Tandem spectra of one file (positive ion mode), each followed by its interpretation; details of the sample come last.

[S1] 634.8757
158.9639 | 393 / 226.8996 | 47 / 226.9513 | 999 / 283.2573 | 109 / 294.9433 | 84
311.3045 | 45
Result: Likely inorganic or metal-containing ion. Retention time: 643 s.

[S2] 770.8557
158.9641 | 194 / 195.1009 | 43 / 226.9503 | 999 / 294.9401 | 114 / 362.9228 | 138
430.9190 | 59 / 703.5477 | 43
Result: Reads as salt cluster ion (C11H7O18F6Na10+). Retention time: 644 s.

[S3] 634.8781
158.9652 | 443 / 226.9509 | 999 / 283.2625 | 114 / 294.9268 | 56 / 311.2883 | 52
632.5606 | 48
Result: Likely inorganic or metal-containing ion. Retention time: 645 s.

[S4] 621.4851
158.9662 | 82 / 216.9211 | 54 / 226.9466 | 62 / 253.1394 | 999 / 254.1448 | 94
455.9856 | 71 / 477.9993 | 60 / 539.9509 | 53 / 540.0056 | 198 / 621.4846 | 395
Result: C39H66NaO4+; most likely C39H66O4 as [M+Na]+. No structure assigned. This scan alone may not settle the call. Retention time: 646 s.
Possible structures for C39H66O4 [M+Na]+ (probability): CC(C)CCCC(C)C1CCC2C3CC=C4CC(OC(=O)CCCCCCCCCCC(=O)O)CCC4(C)C3CCC12C: 0.22; CCOC(=O)CCCCCCCCC(=O)OC1CCC2(C)C(=CCC3C2CCC2(C)C(C(C)CCCC(C)C)CCC32)C1: 0.14; not listed: 0.64
Peak formulas, by exact mass: m/z 253.1394 C12H22NaO4+; m/z 621.4846 C39H66NaO4+ (precursor)

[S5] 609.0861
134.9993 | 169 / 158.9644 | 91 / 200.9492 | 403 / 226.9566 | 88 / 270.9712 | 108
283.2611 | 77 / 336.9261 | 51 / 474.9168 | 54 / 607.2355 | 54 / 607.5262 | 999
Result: Likely inorganic or metal-containing ion. Retention time: 649 s.

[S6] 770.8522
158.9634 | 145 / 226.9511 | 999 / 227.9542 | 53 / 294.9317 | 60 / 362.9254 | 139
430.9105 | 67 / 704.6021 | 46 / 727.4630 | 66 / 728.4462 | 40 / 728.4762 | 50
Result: Reads as salt cluster ion (C11H7O18F6Na10+). This scan alone may not settle the call. Retention time: 649 s.

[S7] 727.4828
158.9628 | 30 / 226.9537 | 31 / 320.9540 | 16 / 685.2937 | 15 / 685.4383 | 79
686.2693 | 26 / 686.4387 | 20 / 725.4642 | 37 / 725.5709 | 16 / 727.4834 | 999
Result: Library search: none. Formula: undetermined. Neutral losses: C3H6 to 685.4383. Retention time: 651 s.

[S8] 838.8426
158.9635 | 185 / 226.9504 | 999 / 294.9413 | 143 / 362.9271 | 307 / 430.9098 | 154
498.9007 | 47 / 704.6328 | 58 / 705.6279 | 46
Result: Reads as salt cluster ion (C12H8O20F6Na11+). Retention time: 652 s.

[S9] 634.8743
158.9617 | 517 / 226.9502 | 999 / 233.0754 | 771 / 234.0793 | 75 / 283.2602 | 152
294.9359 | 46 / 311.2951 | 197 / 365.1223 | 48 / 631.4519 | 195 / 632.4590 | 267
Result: Likely inorganic or metal-containing ion. This scan alone may not settle the call. Retention time: 656 s.

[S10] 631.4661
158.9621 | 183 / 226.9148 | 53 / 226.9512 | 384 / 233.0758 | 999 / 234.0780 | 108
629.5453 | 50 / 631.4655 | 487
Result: C40H64NaO4+; most likely C40H64O4 as [M+Na]+. No structure assigned. Retention time: 656 s.
Possible structures for C40H64O4 [M+Na]+ (probability): CCC(CCC(C)C1CCC2C3CCC4CC(OC(=O)CCc5ccc(OC)c(OC)c5)CCC4(C)C3CCC12C)C(C)C (in silico): 0.14; not listed: 0.86
Peak formulas, by exact mass: m/z 233.0758 C11H14NaO4+; m/z 631.4655 C40H64NaO4+ (precursor)

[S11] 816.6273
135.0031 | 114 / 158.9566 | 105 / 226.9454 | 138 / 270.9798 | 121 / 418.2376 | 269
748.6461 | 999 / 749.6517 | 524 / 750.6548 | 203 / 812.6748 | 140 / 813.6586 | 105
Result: Ion formula probably C46H89NO8P+. The selected precursor is its M+2 isotope peak. Retention time: 663 s.

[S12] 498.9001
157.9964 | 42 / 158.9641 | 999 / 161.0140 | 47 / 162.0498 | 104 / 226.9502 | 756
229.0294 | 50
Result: Likely inorganic or metal-containing ion. Retention time: 666 s.

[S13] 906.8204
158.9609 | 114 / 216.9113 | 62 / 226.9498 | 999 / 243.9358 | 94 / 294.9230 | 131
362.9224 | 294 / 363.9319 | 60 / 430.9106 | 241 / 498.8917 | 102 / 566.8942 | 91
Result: Reads as salt cluster ion (C13H13O26Na14+). This scan alone may not settle the call. Retention time: 666 s.

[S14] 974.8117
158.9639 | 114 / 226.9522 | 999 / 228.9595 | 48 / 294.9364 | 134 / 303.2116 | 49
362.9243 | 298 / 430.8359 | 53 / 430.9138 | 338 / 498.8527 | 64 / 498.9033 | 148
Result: Reads as salt cluster ion (C14H14O28Na15+). Retention time: 680 s.

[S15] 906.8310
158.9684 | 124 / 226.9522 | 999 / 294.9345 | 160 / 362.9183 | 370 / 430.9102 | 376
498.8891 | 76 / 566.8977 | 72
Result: Reads as salt cluster ion (C13H13O26Na14+). This scan alone may not settle the call. Retention time: 697 s.

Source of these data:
Source given for the study: animalia
MS platform: maXis
Preparation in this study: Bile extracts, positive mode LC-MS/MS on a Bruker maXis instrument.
Method: positive mode LC-MS/MS, maXis
Material: bile
Data set: Bile Extracts from over 1600 animals Positive mode
Keywords: Bile Acids, Animals, Bile Salts
